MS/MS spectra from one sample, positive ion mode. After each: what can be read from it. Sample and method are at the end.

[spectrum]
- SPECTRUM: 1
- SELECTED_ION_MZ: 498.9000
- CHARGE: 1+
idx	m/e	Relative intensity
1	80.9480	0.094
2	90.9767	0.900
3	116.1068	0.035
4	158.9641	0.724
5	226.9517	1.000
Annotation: Reads as salt cluster ion (C7H3O10F6Na6+). Confidence 0.96. tR 8.2 min.

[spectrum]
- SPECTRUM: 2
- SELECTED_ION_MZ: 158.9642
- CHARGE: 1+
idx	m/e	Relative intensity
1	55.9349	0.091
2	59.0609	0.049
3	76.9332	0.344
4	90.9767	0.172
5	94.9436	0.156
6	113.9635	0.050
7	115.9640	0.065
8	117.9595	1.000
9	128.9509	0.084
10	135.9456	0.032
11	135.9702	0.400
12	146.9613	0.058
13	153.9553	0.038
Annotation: Reads as inorganic or metal-containing ion. Confidence 0.80. tR 8.2 min.

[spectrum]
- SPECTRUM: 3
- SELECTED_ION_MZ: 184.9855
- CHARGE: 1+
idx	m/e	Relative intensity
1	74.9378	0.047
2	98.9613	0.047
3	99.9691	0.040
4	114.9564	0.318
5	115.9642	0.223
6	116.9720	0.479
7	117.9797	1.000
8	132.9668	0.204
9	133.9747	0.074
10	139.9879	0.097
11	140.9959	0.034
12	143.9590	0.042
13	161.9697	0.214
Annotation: Reads as inorganic or metal-containing ion. Confidence 0.80. tR 8.2 min.

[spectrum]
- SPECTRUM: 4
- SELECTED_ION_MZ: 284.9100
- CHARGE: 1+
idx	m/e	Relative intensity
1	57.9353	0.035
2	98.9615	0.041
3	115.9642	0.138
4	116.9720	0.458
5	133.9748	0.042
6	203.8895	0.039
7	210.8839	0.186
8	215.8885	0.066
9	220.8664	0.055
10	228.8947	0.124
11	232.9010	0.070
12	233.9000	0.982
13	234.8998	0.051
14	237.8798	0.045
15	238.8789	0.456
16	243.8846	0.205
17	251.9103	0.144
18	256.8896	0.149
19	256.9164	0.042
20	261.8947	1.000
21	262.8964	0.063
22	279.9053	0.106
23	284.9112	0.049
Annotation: Reads as inorganic or metal-containing ion. Confidence 0.80. tR 8.2 min.

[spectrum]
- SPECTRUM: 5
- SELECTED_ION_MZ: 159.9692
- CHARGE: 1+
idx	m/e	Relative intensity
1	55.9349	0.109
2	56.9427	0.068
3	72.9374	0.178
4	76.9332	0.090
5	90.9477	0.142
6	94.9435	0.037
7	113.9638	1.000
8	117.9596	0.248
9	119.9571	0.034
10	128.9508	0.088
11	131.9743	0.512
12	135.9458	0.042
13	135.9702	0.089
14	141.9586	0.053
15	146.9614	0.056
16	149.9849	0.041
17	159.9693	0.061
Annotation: Reads as inorganic or metal-containing ion. Confidence 0.80. tR 8.3 min.

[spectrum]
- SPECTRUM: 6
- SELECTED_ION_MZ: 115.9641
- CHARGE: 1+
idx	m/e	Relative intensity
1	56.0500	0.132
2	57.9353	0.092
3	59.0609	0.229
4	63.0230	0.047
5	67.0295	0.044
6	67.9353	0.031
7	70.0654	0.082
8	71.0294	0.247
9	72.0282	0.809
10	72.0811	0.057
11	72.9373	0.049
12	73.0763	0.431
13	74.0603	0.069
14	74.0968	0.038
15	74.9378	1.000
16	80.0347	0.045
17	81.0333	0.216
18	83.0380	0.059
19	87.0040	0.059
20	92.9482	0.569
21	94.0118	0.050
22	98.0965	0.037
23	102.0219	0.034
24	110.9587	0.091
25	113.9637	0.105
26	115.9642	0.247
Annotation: Reads as nickel adduct ion (NiC2H4NO+). This scan alone may not settle the call. Confidence 0.76. tR 8.3 min.

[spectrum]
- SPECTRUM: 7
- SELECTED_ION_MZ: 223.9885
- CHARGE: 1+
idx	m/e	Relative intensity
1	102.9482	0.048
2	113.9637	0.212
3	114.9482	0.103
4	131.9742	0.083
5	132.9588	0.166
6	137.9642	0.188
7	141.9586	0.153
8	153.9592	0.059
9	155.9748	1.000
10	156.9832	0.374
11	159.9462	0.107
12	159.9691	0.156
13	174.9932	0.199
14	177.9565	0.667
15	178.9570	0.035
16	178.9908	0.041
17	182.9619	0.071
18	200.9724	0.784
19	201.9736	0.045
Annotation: Reads as inorganic or metal-containing ion. Confidence 0.80. tR 8.2 min.

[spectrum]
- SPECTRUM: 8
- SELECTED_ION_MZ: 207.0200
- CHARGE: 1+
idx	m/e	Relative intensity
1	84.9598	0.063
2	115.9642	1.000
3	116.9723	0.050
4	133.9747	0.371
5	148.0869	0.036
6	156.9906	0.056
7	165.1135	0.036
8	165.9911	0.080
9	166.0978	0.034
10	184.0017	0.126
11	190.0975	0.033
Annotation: Reads as inorganic or metal-containing ion. This scan alone may not settle the call. Confidence 0.78. tR 8.2 min.

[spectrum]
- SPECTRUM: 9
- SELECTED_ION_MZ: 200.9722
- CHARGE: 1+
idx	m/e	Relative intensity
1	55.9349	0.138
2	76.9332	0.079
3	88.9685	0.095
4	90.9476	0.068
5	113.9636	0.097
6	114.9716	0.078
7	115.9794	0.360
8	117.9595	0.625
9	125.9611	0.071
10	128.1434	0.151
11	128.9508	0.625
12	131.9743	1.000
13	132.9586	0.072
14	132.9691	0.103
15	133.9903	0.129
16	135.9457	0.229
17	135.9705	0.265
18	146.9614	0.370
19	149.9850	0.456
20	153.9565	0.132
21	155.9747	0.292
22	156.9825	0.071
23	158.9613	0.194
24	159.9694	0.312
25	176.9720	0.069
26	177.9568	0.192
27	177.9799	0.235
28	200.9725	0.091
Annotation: Reads as inorganic or metal-containing ion. Confidence 0.80. tR 8.3 min.

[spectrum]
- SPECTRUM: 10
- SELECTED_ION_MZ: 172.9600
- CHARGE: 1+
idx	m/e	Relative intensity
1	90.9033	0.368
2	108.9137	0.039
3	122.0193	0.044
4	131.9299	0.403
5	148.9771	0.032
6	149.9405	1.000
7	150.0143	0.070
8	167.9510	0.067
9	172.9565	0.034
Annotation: Reads as inorganic or metal-containing ion. Confidence 0.80. tR 8.3 min.

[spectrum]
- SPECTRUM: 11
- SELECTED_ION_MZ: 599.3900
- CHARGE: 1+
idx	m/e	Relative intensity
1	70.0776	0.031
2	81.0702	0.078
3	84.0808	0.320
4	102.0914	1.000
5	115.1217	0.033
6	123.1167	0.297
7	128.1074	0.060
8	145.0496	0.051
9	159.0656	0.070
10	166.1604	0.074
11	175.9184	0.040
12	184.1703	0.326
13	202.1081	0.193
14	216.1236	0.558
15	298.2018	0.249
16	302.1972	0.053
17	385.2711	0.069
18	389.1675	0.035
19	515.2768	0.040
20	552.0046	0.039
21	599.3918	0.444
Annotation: Formula candidates: C31H55N2O9+ 0.34. By mass alone: 128.1074 C7H14NO+, 123.1167 C9H15+, 102.0914 C5H12NO+, 84.0808 C5H10N+, 81.0702 C6H9+. Often a marker: 84.0808 (lysine or pipecolate immonium); isomers are possible. tR 8.3 min.

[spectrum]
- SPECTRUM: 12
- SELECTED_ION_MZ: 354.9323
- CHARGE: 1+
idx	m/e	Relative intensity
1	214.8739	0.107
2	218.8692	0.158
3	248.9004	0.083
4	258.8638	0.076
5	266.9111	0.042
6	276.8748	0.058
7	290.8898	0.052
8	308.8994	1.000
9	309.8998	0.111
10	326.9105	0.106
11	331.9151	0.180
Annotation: Reads as inorganic or metal-containing ion. Confidence 0.80. tR 8.3 min.

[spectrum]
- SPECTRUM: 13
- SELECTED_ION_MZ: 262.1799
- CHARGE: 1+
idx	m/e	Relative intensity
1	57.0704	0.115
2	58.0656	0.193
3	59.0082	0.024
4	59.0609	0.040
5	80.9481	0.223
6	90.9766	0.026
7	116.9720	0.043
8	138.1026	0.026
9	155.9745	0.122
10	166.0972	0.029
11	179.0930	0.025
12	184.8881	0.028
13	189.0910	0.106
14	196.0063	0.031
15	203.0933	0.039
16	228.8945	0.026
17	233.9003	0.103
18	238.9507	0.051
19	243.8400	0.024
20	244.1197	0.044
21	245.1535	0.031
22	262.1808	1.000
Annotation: Ion formula probably C16H24NO2+. This scan alone may not settle the call. tR 8.2 min.

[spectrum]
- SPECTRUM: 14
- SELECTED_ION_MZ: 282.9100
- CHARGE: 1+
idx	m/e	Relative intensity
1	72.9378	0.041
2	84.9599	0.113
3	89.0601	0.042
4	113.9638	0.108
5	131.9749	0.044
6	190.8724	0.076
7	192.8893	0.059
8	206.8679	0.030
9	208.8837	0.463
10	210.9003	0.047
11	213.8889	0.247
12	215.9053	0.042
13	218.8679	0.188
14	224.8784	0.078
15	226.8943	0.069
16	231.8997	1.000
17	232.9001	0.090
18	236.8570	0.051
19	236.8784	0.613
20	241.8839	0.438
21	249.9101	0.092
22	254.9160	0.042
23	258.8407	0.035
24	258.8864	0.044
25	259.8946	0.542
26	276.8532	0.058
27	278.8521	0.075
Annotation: Reads as inorganic or metal-containing ion. Confidence 0.80. tR 8.3 min.

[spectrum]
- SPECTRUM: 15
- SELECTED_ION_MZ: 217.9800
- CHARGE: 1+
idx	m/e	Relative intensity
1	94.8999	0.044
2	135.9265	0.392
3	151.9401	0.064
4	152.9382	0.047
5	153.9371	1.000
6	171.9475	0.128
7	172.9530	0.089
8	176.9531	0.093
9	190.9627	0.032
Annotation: Reads as inorganic or metal-containing ion. Confidence 0.80. tR 8.3 min.

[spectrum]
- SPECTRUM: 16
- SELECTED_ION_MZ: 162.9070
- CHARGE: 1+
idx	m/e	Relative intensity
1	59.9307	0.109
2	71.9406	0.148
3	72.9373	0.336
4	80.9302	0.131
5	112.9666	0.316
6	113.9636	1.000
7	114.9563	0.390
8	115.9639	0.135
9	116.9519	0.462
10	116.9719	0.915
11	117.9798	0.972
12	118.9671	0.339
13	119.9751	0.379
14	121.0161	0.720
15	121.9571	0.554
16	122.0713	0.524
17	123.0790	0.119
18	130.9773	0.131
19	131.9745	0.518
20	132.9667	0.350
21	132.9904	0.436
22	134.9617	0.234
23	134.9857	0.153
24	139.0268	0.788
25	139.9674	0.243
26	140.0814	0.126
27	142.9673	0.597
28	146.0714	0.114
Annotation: Reads as inorganic or metal-containing ion. Confidence 0.80. tR 8.2 min.

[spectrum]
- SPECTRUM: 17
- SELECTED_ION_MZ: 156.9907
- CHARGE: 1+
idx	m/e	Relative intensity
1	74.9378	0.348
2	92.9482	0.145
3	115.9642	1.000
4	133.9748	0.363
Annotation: Reads as inorganic or metal-containing ion. Confidence 0.80. tR 8.3 min.

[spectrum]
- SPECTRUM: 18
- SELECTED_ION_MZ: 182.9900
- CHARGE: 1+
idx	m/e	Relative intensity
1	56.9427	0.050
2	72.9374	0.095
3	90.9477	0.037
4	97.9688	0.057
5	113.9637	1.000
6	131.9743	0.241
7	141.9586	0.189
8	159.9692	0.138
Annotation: Reads as inorganic or metal-containing ion. Confidence 0.80. tR 8.3 min.

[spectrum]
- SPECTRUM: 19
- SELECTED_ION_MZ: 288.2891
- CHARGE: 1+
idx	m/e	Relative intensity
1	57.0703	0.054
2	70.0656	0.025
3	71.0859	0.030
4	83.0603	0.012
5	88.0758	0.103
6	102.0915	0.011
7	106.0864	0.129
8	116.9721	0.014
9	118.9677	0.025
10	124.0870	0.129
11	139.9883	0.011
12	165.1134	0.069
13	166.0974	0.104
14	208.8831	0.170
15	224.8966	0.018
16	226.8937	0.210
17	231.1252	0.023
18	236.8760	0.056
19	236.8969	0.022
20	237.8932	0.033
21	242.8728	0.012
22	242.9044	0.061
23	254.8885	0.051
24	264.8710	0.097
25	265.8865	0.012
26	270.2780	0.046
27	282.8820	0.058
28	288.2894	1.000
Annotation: The ion is C17H38NO2+. This scan alone may not settle the call. tR 8.3 min.

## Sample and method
Source given for the study: environmental samples
Mass spectrometer: Q Exactive
Preparation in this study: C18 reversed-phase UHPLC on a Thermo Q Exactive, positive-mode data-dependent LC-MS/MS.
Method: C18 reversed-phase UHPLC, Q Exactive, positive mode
Title: EMP 500 Metabolomics
